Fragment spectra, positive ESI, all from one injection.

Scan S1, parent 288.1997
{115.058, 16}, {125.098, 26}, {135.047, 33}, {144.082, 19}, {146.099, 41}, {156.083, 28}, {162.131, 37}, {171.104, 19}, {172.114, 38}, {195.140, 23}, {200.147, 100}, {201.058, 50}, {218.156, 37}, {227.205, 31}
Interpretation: Unassigned. Retention 6.4 min.

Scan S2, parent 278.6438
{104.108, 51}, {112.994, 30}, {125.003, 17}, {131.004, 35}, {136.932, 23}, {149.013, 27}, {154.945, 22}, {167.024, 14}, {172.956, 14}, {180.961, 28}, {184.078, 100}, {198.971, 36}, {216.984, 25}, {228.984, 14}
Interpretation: No confident match or formula. Retention 6.5 min.

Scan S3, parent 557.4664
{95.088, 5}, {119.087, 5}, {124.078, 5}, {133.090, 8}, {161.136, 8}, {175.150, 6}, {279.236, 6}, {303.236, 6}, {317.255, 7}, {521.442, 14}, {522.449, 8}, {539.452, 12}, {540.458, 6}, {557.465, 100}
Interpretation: Unassigned. Retention 7.1 min.

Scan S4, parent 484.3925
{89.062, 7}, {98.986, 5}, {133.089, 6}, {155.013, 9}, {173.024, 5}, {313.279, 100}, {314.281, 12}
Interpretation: Formula candidates: C27H54N3O2S+, score 0.16. Retention 7.1 min.

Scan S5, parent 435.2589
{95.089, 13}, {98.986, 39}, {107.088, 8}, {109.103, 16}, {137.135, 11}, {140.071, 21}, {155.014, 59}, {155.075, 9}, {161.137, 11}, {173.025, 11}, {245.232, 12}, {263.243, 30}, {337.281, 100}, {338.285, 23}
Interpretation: Not annotated. Retention 7.2 min.

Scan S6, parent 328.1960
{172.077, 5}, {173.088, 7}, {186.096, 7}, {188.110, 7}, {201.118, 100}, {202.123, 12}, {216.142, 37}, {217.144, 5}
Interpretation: Formula candidates: C17H30NO3S+, score 0.25. Retention 7.2 min.

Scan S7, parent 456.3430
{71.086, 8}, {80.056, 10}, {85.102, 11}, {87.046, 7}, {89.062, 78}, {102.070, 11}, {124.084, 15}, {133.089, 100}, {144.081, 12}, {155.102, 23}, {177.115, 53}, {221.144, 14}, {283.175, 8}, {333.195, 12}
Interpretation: By mass alone: 144.081 C10H10N+, 85.102 C6H13+, 71.086 C5H11+. Retention 7.4 min.

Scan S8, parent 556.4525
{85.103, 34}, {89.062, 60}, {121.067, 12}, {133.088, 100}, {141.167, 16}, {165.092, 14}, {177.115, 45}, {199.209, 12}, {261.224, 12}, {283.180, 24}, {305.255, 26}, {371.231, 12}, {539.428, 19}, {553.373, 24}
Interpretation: Precursor loses NH3 to 539.428. Retention 7.8 min.

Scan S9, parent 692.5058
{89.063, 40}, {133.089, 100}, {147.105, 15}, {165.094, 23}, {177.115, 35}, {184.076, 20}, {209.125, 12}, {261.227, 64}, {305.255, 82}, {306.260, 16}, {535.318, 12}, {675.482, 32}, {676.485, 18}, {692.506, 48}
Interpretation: Precursor loses NH3 to 675.482. Retention 7.8 min.

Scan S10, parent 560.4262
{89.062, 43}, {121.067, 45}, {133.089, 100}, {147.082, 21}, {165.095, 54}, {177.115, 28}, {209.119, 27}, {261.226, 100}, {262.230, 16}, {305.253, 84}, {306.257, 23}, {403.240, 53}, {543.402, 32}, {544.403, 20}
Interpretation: Precursor loses NH3 to 543.402. Retention 7.9 min.

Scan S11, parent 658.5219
{85.105, 9}, {89.062, 42}, {127.150, 7}, {133.089, 100}, {134.091, 6}, {177.116, 47} "C11H15NO+•", {183.214, 12}, {221.142, 13} "C13H19NO2+•", {315.295, 8}, {459.288, 15}, {641.497, 21}, {642.496, 10} "C36H68NO8+ (CH4 lost)", {655.438, 10}, {658.522, 33} "C37H72NO8+ precursor"
Interpretation: Tentative composition C37H72NO8+. This spectrum alone may not be enough to confirm it. Retention 7.9 min.

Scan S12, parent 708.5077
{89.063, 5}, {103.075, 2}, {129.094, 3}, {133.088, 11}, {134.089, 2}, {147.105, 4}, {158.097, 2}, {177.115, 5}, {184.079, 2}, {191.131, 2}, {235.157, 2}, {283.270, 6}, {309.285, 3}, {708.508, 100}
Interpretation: By mass alone: 158.097 C11H12N+. Retention 8.1 min.

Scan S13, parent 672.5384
{89.062, 54}, {103.077, 6}, {131.072, 7}, {133.088, 100}, {134.094, 6}, {141.166, 5}, {147.105, 13}, {177.116, 45} "C11H15NO+•", {191.130, 6}, {221.143, 10} "C13H19NO2+•", {283.180, 7}, {459.289, 45}, {460.293, 11}, {672.538, 19} "C38H74NO8+ precursor"
Interpretation: Tentative composition C38H74NO8+. This spectrum alone may not be enough to confirm it. Retention 8.4 min.

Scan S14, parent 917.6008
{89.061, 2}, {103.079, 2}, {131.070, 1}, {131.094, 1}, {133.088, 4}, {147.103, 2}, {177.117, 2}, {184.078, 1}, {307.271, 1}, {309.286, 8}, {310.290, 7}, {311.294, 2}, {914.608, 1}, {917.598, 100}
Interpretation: By mass alone: 147.103 C7H15O3+, 89.061 C4H9O2+. Retention 8.8 min.

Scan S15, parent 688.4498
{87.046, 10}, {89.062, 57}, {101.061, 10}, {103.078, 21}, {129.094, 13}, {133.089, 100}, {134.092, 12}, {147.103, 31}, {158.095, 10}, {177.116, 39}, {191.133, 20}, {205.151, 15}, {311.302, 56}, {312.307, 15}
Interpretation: By mass alone: 147.103 C7H15O3+, 101.061 C5H9O2+. Retention 8.9 min.

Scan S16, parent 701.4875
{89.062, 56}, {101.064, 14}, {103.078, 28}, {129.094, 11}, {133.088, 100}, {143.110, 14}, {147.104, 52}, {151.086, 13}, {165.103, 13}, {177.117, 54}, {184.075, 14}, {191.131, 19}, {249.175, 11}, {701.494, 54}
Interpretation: Unknown. Retention 9.0 min.

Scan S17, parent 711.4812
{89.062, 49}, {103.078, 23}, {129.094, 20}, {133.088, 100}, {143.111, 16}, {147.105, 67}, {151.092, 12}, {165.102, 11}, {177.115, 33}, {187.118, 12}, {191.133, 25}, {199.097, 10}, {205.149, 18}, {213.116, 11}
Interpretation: No annotation. Retention 9.0 min.

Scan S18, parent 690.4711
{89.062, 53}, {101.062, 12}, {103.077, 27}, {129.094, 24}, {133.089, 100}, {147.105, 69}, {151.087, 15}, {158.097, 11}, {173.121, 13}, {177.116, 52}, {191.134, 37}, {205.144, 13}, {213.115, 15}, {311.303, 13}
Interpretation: By mass alone: 158.097 C11H12N+, 151.087 C8H11N2O+. Retention 9.1 min.

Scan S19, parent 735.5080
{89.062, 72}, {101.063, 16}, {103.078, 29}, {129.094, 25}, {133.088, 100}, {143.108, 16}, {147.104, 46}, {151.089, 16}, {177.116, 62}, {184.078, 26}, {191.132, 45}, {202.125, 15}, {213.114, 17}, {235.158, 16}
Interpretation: By mass alone: 143.108 C8H15O2+. Retention 9.2 min.

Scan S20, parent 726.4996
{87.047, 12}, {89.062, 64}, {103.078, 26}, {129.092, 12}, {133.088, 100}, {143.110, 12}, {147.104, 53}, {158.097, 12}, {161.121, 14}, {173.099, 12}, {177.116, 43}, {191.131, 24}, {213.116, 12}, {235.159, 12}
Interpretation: By mass alone: 158.097 C11H12N+, 129.092 C7H13O2+. Retention 9.2 min.

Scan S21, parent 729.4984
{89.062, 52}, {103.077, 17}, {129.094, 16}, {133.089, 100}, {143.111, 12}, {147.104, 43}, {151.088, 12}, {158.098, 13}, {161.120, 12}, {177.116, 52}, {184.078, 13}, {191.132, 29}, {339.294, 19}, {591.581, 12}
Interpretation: By mass alone: 158.098 C11H12N+. Retention 9.3 min.

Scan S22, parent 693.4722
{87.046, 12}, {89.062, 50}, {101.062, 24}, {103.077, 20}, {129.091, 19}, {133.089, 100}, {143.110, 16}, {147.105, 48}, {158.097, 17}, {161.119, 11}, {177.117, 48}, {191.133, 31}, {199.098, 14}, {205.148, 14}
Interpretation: By mass alone: 158.097 C11H12N+. Retention 9.3 min.

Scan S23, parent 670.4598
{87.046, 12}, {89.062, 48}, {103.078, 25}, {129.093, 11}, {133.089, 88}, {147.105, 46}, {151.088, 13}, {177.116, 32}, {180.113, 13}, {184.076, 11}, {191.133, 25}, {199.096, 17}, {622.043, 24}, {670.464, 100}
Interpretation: Unassigned. Retention 9.3 min.

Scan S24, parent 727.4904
{87.046, 25}, {89.062, 50}, {103.078, 20}, {129.094, 16}, {133.089, 100}, {147.105, 45} "C10H13N+•", {158.096, 10}, {165.103, 10} "C9H13N2O+", {177.115, 39} "C11H15NO+•", {191.131, 17} "C12H17NO+•", {199.102, 11}, {205.147, 13} "C13H19NO+•", {213.113, 10} "C11H17O4+", {339.298, 12}
Interpretation: Tentative composition C42H67N2O8+. Retention 9.3 min.

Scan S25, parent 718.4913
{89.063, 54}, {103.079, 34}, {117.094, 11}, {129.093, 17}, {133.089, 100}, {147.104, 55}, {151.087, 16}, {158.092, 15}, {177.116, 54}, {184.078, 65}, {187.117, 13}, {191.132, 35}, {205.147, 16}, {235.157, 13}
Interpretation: By mass alone: 158.092 C6H12N3O2+. Retention 9.3 min.

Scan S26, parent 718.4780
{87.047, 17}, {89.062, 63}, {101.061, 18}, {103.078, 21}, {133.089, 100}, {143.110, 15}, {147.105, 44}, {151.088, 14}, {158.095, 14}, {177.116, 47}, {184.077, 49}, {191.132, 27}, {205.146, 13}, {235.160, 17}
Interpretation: Unassigned. Retention 9.3 min.

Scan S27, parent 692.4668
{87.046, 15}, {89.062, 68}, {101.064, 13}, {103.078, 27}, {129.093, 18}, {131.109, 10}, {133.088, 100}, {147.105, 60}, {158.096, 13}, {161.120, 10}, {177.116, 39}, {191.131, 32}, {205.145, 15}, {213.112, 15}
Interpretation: Unknown. Retention 9.3 min.

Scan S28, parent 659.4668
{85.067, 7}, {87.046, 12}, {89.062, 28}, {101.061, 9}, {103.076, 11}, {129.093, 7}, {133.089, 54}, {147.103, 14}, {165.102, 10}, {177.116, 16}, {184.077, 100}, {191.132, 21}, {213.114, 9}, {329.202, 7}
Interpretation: By mass alone: 147.103 C7H15O3+, 103.076 C5H11O2+. Retention 9.3 min.

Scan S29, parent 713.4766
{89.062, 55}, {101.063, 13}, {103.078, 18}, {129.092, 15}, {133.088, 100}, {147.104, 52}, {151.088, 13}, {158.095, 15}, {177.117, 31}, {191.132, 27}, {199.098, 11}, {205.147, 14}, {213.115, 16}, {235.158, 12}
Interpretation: By mass alone: 129.092 C7H13O2+. Retention 9.4 min.

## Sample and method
Source given for the study: food metagenome
Instrument: maXis
Material: food and beverage
Method: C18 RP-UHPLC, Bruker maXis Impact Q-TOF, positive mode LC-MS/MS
Extract: ethanol
Study: Global Foodomics dataset 3500
Repository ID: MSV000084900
